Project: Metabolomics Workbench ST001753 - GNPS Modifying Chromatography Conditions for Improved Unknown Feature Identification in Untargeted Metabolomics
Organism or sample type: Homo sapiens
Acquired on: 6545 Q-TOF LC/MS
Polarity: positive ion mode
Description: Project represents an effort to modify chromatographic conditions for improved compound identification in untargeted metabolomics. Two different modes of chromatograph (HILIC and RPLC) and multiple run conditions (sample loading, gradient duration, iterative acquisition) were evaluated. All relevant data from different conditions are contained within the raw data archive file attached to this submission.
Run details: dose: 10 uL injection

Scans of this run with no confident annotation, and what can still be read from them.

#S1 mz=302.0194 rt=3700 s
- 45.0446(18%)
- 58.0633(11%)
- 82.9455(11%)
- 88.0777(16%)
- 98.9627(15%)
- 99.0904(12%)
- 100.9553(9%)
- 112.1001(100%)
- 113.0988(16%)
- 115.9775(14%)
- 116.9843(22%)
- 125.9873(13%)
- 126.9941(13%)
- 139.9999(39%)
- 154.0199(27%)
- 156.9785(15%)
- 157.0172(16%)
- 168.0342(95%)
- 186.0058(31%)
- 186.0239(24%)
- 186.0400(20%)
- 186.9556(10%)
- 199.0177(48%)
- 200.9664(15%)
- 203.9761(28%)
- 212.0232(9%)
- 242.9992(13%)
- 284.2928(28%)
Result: Precursor loses C6H8O6 to 125.9873.

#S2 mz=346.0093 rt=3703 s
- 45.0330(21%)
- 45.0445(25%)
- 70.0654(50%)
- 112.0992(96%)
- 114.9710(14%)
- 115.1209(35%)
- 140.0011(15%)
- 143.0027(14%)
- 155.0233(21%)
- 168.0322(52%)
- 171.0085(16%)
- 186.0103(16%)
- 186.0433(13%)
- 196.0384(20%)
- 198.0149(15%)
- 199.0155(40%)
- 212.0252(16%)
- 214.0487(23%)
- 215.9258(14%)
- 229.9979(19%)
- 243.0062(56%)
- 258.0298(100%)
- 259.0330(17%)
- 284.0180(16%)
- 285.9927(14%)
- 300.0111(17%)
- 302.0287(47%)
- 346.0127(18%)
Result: Low-mass fragments fit 70.0654 C4H8N+, 45.0330 C2H5O+. Possible markers: 70.0654 (proline immonium).

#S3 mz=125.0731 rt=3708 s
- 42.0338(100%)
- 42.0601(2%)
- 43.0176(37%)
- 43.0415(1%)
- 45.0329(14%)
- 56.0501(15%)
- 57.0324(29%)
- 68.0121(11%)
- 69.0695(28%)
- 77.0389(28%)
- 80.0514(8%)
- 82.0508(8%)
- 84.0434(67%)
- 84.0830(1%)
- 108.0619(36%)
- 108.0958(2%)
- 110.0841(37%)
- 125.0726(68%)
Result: Low-mass fragments fit 77.0389 C6H5+, 56.0501 C3H6N+.

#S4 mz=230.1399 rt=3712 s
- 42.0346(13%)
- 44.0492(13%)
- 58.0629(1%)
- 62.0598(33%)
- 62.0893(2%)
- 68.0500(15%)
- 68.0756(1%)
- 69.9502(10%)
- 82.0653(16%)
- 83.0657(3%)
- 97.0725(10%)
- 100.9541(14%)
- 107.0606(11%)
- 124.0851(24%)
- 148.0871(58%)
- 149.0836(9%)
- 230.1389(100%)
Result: C12H16N5+; most likely C12H15N5 as [M+H]+. No structure assigned. This scan alone may not settle the call.
Peak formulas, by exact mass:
  42.0346 C2H4N+
  44.0492 C2H6N+
  68.0500 C4H6N+
  82.0653 C5H8N+
  107.0606 C6H7N2+
  148.0871 C8H10N3+
  230.1389 C12H16N5+ precursor
Candidates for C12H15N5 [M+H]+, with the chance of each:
  Cc1cc(C)nc(Nc2nc(C)cc(C)n2)n1 (0.28)
  Cc1cc(Nc2cc(C)nc(C)n2)nc(C)n1 (0.20)
  none of these (0.52)

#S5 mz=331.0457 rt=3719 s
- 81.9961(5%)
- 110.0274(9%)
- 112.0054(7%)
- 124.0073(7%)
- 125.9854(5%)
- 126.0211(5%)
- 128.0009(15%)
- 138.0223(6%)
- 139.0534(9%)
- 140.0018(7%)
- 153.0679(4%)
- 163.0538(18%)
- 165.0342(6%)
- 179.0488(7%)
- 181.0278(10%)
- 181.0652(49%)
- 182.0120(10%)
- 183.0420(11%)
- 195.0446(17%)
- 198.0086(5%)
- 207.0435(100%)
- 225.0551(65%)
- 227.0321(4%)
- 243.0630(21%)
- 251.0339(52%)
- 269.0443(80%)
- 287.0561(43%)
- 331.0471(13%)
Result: Probably not a sample metabolite as such: calcium adduct ion, CaC10H15N2O8+.

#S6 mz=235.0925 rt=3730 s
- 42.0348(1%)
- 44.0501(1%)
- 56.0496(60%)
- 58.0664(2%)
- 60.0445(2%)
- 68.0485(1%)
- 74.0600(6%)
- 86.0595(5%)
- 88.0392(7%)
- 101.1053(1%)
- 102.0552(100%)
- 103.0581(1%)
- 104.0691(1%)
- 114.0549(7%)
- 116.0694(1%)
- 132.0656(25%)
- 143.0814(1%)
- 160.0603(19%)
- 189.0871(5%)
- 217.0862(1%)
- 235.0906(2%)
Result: [M+H]+ of C8H14N2O6, probably Ethylenediaminetriacetic acid, O=C(O)CNCCN(CC(=O)O)CC(=O)O.
Peak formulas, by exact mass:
  56.0496 C3H6N+
  74.0600 C3H8NO+
  86.0595 C4H8NO+
  88.0392 C3H6NO2+
  102.0552 C4H8NO2+ from *CCNCC(=O)O
  114.0549 C5H8NO2+
  132.0656 C5H10NO3+
  160.0603 C6H10NO4+ from *CCN(CC(=O)O)CC(=O)O
  189.0871 C7H13N2O4+
  235.0906 C8H15N2O6+ precursor
Candidates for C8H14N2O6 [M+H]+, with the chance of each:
  Ethylenediaminetriacetic acid, O=C(O)CNCCN(CC(=O)O)CC(=O)O (0.70)
  none of these (0.30)

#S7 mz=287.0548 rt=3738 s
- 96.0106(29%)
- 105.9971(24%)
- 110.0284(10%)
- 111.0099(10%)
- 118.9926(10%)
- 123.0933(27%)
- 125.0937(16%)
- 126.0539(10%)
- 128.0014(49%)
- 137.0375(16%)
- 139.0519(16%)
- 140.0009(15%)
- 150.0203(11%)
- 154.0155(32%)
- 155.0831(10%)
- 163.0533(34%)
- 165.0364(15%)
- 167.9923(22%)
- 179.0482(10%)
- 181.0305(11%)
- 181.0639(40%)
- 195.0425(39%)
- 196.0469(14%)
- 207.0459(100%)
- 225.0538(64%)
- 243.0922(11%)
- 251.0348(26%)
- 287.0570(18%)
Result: Ion formula probably C15H11O6+.

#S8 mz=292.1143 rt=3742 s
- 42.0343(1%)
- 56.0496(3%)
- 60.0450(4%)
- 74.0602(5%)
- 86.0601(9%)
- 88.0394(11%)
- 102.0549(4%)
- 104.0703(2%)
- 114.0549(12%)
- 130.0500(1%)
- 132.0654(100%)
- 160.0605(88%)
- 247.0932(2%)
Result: Tentatively NC(=O)CN(CCN(CC(=O)O)CC(=O)O)CC(=O)O (C10H17N3O7, [M+H]+).
Peak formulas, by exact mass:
  60.0450 C2H6NO+
  74.0602 C3H8NO+
  86.0601 C4H8NO+
  88.0394 C3H6NO2+
  102.0549 C4H8NO2+
  114.0549 C5H8NO2+
  132.0654 C5H10NO3+
  160.0605 C6H10NO4+
Candidates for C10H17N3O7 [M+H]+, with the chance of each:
  NC(=O)CN(CCN(CC(=O)O)CC(=O)O)CC(=O)O (0.69)
  none of these (0.31)

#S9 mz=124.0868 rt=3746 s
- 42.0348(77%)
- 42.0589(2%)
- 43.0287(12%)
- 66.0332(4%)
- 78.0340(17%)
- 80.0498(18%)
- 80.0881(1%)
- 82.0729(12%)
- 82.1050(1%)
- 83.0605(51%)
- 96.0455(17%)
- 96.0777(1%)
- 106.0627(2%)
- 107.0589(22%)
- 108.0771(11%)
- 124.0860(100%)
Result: The ion is C6H10N3+. This scan alone may not settle the call.

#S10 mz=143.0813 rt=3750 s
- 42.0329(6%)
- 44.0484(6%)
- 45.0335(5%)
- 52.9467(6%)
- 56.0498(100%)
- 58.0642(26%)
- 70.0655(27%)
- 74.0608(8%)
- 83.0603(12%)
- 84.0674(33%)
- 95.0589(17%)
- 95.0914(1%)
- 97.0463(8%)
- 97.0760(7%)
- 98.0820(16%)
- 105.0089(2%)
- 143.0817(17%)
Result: C6H11N2O2+; most likely C6H10N2O2 as [M+H]+. No structure assigned.
Peak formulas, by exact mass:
  42.0329 C2H4N+
  45.0335 C2H5O+
  56.0498 C3H6N+
  58.0642 C3H8N+
  70.0655 C4H8N+
  74.0608 C3H8NO+
  83.0603 C4H7N2+
  97.0760 C5H9N2+
  143.0817 C6H11N2O2+ precursor

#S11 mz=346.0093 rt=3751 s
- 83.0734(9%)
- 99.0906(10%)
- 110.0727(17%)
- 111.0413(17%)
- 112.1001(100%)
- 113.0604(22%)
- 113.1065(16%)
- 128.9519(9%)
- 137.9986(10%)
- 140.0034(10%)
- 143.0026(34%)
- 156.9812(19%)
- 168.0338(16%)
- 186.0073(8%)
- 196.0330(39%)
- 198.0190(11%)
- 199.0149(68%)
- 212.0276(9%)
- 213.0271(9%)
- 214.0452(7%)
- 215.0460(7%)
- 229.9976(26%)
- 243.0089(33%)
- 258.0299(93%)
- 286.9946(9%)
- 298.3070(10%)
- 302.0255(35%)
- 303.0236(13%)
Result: Low-mass fragments fit 113.1065 C6H13N2+.

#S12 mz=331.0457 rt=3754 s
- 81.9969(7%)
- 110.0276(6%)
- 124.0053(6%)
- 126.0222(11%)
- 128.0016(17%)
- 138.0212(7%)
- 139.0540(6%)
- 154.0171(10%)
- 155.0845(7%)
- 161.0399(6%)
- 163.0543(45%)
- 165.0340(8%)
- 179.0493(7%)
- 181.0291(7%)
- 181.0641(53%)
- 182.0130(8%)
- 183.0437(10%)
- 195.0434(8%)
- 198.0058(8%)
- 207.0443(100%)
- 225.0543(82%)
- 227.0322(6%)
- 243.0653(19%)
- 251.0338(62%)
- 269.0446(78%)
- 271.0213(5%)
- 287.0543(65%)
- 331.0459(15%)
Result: Probably not a sample metabolite as such: calcium adduct ion, CaC10H15N2O8+. This scan alone may not settle the call.

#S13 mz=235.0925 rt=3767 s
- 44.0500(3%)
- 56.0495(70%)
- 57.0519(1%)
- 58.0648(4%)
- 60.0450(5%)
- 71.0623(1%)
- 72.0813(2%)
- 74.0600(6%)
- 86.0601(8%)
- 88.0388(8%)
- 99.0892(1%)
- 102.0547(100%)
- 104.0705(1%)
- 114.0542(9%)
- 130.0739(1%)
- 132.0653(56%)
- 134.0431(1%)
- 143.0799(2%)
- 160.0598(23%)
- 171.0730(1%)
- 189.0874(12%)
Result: [M+H]+ of C8H14N2O6, probably Ethylenediaminetriacetic acid, O=C(O)CNCCN(CC(=O)O)CC(=O)O.
Peak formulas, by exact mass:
  56.0495 C3H6N+
  58.0648 C3H8N+
  60.0450 C2H6NO+
  74.0600 C3H8NO+
  86.0601 C4H8NO+
  88.0388 C3H6NO2+
  102.0547 C4H8NO2+ from *CCNCC(=O)O
  114.0542 C5H8NO2+
  132.0653 C5H10NO3+
  160.0598 C6H10NO4+ from *CCN(CC(=O)O)CC(=O)O
  189.0874 C7H13N2O4+
Candidates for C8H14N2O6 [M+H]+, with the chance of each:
  Ethylenediaminetriacetic acid, O=C(O)CNCCN(CC(=O)O)CC(=O)O (0.70)
  none of these (0.30)

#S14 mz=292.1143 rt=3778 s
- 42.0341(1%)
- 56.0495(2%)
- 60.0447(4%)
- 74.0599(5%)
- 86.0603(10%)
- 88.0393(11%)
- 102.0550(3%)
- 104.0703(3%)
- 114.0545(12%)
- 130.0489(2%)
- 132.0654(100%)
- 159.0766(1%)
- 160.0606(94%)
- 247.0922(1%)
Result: Tentatively NC(=O)CN(CCN(CC(=O)O)CC(=O)O)CC(=O)O (C10H17N3O7, [M+H]+).
Peak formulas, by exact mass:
  74.0599 C3H8NO+
  86.0603 C4H8NO+
  88.0393 C3H6NO2+
  114.0545 C5H8NO2+
  132.0654 C5H10NO3+
  160.0606 C6H10NO4+
Candidates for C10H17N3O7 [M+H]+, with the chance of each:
  NC(=O)CN(CCN(CC(=O)O)CC(=O)O)CC(=O)O (0.69)
  none of these (0.31)

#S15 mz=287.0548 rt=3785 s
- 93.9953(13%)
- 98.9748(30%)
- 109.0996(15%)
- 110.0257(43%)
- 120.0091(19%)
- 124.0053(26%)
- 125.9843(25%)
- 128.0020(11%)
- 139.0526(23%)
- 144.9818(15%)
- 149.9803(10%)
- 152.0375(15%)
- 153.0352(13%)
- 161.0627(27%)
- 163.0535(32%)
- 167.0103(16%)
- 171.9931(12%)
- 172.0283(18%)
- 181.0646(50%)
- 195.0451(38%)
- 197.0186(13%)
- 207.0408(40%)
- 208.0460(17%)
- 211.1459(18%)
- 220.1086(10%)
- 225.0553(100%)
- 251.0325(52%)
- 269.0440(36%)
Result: The ion is C15H11O6+. Much of the strong signal is not assigned to this ion.

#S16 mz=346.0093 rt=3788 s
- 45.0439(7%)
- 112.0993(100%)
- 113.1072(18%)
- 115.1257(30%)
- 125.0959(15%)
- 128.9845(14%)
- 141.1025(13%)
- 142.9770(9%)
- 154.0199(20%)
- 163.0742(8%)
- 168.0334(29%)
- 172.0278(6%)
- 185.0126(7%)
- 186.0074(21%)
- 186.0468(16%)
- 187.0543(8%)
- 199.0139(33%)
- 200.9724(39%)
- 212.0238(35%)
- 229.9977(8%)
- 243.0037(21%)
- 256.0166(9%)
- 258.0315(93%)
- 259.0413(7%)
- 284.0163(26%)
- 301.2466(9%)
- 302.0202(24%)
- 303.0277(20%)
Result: Precursor loses CO2 to 302.0202. Low-mass fragments fit 141.1025 C7H13N2O+, 125.0959 C8H13O+, 113.1072 C6H13N2+.

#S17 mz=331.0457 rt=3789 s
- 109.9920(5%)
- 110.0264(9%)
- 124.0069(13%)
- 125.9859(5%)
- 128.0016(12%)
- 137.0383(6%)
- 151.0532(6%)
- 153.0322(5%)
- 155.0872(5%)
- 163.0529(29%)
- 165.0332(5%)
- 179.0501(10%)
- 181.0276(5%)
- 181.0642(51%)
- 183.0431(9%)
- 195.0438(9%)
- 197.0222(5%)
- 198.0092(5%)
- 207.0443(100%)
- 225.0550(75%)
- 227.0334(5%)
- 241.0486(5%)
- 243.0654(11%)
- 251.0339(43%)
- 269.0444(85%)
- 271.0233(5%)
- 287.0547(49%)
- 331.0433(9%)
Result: Probably not a sample metabolite as such: calcium adduct ion, CaC10H15N2O8+.

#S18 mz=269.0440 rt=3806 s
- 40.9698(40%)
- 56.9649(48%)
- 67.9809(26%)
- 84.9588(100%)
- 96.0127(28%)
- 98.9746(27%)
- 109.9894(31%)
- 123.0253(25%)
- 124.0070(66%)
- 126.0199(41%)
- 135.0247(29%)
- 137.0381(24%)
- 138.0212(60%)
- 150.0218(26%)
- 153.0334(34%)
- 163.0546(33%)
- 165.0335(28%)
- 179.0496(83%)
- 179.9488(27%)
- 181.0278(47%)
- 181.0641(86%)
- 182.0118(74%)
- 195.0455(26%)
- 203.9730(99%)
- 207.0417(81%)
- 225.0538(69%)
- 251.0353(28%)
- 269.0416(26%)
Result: Probably not a sample metabolite as such: calcium adduct ion, CaC9H13N2O5+.

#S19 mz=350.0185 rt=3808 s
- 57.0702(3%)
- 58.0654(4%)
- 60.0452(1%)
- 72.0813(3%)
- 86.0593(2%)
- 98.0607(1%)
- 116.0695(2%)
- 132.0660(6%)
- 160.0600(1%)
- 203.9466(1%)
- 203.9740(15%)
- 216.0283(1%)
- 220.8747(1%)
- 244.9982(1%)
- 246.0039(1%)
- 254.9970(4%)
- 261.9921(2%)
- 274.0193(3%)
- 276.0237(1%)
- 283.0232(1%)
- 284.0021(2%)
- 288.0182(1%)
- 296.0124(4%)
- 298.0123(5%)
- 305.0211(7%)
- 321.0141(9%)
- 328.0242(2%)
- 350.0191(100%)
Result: Low-mass fragments fit 132.0660 C5H10NO3+, 86.0593 C4H8NO+, 72.0813 C4H10N+, 58.0654 C3H8N+, 57.0702 C4H9+.
